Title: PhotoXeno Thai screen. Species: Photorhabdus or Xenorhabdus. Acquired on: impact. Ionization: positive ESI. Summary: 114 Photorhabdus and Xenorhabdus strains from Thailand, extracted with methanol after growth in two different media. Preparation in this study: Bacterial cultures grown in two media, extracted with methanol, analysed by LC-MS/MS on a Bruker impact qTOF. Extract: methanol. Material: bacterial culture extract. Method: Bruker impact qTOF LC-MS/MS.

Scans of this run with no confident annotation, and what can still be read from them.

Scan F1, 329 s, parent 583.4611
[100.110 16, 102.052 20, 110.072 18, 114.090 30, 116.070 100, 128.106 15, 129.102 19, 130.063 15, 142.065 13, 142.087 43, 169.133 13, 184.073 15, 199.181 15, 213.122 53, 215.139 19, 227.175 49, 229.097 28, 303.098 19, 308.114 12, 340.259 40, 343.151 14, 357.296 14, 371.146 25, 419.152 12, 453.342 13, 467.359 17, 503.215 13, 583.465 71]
By mass alone: 116.070 C5H10NO2+, 102.052 C4H8NO2+, 100.110 C6H14N+.

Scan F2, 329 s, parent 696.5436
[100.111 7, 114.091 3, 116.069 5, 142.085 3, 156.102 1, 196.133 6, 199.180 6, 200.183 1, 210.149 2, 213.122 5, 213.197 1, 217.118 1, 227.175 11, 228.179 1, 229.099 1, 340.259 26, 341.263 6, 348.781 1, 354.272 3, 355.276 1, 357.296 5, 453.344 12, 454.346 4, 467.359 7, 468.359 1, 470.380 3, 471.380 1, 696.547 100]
Tentative composition C35H70N9O5+.
Fragment ions: 100.111 C6H14N+; 114.091 C6H12NO+; 142.085 C7H12NO2+; 156.102 C8H14NO2+; 196.133 C11H18NO2+; 199.180 C11H23N2O+; 210.149 C12H20NO2+; 213.122 C10H17N2O3+; 213.197 C12H25N2O+; 696.547 precursor

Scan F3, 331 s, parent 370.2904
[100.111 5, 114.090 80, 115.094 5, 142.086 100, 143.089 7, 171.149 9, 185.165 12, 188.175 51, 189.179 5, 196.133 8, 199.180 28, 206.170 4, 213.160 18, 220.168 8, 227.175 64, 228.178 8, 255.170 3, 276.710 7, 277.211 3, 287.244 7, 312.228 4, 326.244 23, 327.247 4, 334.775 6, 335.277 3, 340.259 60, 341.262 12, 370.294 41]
Tentative composition C21H40NO4+.
Fragment ions: 100.111 C6H14N+; 114.090 C6H12NO+; 142.086 C7H12NO2+; 196.133 C11H18NO2+; 370.294 precursor

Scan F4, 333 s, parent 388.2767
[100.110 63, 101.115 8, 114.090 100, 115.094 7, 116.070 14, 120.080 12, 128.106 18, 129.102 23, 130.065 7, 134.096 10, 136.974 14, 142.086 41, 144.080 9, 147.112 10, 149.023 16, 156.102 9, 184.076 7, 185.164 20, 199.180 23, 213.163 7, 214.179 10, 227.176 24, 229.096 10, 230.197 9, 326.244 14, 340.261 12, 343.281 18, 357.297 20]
Ion C19H38N3O5+, likely [M+H]+ of C19H37N3O5; structure open. This scan alone may not settle the call.
Fragment ions: 100.110 C6H14N+; 114.090 C6H12NO+; 116.070 C5H10NO2+; 120.080 C8H10N+; 128.106 C7H14NO+; 130.065 C9H8N+; 134.096 C9H12N+; 142.086 C7H12NO2+; 144.080 C10H10N+; 147.112 C6H15N2O2+; 149.023 C8H5O3+; 156.102 C8H14NO2+; 184.076 C12H10NO+; 185.164 C10H21N2O+; 199.180 C11H23N2O+; 213.163 C16H21+; 214.179 C12H24NO2+; 326.244 C17H32N3O3+ (loss of C2H6O2); 340.261 C18H34N3O3+ (loss of CH4O2)
Ranked candidates for C19H37N3O5 [M+H]+: CCCCCC(O)CC(=O)NC(C(=O)NC(CCCCN)C(=O)O)C(C)C (in silico), p=0.14; not listed, p=0.86

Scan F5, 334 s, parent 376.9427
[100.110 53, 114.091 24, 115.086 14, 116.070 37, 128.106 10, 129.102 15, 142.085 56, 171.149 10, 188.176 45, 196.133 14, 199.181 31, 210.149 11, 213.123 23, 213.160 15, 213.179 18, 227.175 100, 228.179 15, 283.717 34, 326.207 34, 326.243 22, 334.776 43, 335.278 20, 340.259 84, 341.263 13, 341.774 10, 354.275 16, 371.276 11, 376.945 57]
By mass alone: 116.070 C5H10NO2+, 115.086 C5H11N2O+, 100.110 C6H14N+.

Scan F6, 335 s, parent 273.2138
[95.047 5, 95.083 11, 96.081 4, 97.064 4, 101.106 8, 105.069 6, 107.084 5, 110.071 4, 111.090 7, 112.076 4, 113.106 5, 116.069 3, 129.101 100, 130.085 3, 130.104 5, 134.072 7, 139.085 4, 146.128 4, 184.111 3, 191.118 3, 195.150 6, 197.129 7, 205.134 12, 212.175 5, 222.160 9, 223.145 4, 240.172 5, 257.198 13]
By mass alone: 101.106 C5H13N2+. Candidate ion formulas, none certain: C14H29N2O3+ (score 0.19, explains 86%).

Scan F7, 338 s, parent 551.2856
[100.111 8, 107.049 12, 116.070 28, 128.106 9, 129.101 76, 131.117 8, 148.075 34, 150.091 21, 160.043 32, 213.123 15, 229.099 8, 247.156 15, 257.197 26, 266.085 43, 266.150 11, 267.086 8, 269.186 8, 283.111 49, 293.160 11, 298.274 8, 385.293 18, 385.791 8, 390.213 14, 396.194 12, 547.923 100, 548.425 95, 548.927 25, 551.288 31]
By mass alone: 116.070 C5H10NO2+, 100.111 C6H14N+.

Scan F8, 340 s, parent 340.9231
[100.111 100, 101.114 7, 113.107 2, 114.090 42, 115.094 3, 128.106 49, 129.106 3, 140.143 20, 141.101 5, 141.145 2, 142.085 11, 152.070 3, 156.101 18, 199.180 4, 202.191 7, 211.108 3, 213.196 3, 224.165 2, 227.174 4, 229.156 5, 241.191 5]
By mass alone: 140.143 C9H18N+, 100.111 C6H14N+.

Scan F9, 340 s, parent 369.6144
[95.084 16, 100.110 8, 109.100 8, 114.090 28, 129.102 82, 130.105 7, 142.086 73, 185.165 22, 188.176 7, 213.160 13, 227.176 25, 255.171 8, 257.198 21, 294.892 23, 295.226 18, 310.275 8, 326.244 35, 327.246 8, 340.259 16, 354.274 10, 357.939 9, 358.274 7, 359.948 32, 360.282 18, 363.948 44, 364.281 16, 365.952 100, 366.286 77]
By mass alone: 100.110 C6H14N+.

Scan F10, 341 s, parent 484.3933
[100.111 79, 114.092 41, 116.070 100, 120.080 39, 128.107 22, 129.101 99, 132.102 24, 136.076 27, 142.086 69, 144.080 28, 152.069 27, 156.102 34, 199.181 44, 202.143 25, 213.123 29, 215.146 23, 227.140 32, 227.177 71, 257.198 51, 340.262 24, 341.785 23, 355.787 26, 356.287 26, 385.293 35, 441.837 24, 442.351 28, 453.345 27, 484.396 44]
By mass alone: 116.070 C5H10NO2+, 100.111 C6H14N+.

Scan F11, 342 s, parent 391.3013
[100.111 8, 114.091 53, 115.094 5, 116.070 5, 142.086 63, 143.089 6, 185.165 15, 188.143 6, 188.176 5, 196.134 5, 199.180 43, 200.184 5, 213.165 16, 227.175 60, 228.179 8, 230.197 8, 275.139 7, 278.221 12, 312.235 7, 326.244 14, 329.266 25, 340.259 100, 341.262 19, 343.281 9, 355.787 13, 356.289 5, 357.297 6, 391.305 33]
By mass alone: 116.070 C5H10NO2+, 100.111 C6H14N+.

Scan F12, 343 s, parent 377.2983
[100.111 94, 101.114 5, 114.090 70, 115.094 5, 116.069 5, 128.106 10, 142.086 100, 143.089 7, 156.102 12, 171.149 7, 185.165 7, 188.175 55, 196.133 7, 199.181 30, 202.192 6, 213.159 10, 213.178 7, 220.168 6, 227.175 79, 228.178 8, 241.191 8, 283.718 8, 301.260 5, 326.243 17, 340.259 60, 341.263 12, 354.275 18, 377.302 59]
By mass alone: 116.069 C5H10NO2+, 100.111 C6H14N+.

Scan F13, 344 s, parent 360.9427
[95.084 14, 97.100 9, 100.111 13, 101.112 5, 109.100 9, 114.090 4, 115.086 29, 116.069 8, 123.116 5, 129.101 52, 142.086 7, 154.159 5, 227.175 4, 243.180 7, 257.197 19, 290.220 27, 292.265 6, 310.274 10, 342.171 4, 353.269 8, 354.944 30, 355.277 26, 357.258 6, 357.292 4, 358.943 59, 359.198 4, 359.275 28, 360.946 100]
By mass alone: 154.159 C10H20N+, 116.069 C5H10NO2+, 115.086 C5H11N2O+, 100.111 C6H14N+, 97.100 C7H13+.

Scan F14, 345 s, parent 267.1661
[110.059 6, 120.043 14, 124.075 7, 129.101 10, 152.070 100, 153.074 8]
Tentative composition C12H24N2NaO3+. Some main peaks are unassigned, so the spectrum may be mixed.

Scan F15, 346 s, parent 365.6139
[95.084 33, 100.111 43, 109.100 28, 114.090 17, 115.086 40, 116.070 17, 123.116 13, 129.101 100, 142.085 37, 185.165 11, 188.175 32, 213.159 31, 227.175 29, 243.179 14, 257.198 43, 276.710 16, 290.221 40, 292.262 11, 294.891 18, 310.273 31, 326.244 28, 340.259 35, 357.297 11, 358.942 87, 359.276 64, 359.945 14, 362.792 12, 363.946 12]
By mass alone: 116.070 C5H10NO2+, 115.086 C5H11N2O+, 100.111 C6H14N+.

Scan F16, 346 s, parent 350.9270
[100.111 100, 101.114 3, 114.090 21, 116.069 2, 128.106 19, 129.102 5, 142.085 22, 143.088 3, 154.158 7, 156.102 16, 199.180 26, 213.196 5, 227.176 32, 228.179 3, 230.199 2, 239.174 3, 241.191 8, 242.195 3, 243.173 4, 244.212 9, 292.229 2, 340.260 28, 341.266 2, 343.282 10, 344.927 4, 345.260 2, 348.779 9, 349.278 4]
By mass alone: 100.111 C6H14N+.

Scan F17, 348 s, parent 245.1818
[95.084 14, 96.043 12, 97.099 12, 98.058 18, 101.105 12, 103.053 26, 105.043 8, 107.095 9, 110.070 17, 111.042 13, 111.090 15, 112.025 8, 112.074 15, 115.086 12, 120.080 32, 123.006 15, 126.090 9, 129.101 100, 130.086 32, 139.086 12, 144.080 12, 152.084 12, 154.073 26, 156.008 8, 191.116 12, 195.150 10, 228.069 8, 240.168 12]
By mass alone: 101.105 C5H13N2+, 97.099 C7H13+. Candidate ion formulas, none certain: C12H25N2O3+ (score 0.16, explains 78%).

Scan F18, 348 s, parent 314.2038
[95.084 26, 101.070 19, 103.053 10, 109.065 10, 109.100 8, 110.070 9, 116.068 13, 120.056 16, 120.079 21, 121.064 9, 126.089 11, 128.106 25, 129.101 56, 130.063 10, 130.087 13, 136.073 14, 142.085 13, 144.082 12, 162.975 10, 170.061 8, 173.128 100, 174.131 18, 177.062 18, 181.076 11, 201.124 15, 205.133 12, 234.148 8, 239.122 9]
By mass alone: 116.068 C5H10NO2+, 101.070 C4H9N2O+. Candidate ion formulas, none certain: C15H28N3O4+ (score 0.14, explains 83%).

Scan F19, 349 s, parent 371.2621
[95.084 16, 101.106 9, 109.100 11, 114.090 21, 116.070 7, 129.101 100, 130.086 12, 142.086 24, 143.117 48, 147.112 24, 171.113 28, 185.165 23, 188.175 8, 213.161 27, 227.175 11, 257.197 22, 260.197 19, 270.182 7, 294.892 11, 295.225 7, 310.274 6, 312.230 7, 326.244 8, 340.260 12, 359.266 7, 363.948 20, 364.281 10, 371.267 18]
Tentative composition C23H35N2O2+. This scan alone may not settle the call.
Fragment ions: 95.084 C7H11+; 101.106 C5H13N2+; 109.100 C8H13+; 114.090 C6H12NO+; 116.070 C5H10NO2+; 130.086 C6H12NO2+; 142.086 C7H12NO2+; 143.117 C7H15N2O+; 147.112 C6H15N2O2+; 171.113 C8H15N2O2+; 185.165 C10H21N2O+; 227.175 C12H23N2O2+; 257.197 C17H25N2+; 260.197 C17H26NO+; 270.182 C18H24NO+; 312.230 C21H30NO+ (loss of C2H5NO); 326.244 C22H32NO+ (loss of CH3NO); 371.267 precursor
